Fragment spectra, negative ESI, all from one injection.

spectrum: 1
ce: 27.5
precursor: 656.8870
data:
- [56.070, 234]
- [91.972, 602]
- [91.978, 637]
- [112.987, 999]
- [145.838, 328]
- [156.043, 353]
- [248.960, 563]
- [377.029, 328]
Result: Likely inorganic or metal-containing ion. (p = 0.80). Observed at 26.6 min.

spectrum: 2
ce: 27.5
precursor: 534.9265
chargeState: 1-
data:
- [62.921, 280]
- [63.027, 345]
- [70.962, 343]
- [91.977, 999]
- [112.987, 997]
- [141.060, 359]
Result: Likely inorganic or metal-containing ion. (p = 0.65). Observed at 26.6 min.

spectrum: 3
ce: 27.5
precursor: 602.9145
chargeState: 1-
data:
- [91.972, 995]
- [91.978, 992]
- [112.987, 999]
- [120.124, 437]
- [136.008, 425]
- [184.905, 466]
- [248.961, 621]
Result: Likely inorganic or metal-containing ion. (p = 0.80). Observed at 26.7 min.

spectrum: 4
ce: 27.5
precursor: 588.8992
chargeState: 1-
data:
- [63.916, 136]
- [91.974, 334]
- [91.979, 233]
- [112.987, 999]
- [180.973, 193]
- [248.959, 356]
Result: Likely inorganic or metal-containing ion. (p = 0.80). Observed at 26.8 min.

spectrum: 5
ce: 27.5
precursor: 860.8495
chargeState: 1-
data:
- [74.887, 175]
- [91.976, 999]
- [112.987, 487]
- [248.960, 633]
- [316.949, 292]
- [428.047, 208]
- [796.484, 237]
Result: Probably not a sample metabolite as such: salt cluster ion, C13H13O26Na12-. (p = 0.68). Observed at 26.9 min.

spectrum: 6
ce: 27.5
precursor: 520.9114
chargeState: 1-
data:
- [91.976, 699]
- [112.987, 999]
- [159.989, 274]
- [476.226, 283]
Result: Likely inorganic or metal-containing ion. (p = 0.65). Observed at 26.9 min.

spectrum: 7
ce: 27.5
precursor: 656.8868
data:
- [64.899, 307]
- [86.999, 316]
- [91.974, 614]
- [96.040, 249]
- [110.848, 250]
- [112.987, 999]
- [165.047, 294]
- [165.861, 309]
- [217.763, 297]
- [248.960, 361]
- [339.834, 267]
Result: Likely inorganic or metal-containing ion. (p = 0.65). Observed at 27.0 min.

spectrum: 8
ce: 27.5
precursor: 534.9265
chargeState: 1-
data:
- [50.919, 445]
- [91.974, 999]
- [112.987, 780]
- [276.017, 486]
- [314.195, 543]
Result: Likely inorganic or metal-containing ion. (p = 0.65). Observed at 27.0 min.

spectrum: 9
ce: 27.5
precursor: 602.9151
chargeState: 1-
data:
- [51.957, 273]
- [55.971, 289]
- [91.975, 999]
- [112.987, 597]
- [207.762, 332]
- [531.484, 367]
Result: Likely inorganic or metal-containing ion. (p = 0.65). Observed at 27.1 min.

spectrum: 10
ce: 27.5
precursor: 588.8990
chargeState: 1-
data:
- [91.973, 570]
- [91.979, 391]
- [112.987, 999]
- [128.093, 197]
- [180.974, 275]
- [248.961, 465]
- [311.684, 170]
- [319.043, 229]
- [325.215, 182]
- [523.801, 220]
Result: Likely inorganic or metal-containing ion. (p = 0.80). Observed at 27.1 min.

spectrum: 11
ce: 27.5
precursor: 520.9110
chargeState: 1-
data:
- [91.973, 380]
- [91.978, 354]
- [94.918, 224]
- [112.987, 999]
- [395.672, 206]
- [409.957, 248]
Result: Likely inorganic or metal-containing ion. This scan alone may not settle the call. (p = 0.78). Observed at 27.3 min.

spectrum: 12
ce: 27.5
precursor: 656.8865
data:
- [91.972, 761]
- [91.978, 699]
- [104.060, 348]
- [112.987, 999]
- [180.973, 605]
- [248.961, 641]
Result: Likely inorganic or metal-containing ion. (p = 0.80). Observed at 27.3 min.

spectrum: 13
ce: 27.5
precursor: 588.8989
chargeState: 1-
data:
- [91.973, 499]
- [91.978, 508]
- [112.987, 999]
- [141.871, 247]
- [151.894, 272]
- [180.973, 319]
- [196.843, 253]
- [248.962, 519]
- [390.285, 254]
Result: Likely inorganic or metal-containing ion. (p = 0.80). Observed at 27.5 min.

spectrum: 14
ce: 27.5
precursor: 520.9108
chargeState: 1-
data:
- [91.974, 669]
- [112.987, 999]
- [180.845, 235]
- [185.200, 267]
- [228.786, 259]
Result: Likely inorganic or metal-containing ion. (p = 0.65). Observed at 27.6 min.

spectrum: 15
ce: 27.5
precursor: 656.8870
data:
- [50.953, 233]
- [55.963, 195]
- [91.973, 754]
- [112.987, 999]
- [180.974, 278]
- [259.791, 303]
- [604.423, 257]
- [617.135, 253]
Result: Likely inorganic or metal-containing ion. (p = 0.65). Observed at 27.7 min.

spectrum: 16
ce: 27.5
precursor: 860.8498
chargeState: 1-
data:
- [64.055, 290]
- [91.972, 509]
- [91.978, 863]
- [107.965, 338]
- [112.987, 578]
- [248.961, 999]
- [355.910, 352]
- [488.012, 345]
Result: Probably not a sample metabolite as such: salt cluster ion, C13H13O26Na12-. (p = 0.59). Observed at 27.7 min.

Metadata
MS platform: Thermo Q Exactive Orbitrap
Sample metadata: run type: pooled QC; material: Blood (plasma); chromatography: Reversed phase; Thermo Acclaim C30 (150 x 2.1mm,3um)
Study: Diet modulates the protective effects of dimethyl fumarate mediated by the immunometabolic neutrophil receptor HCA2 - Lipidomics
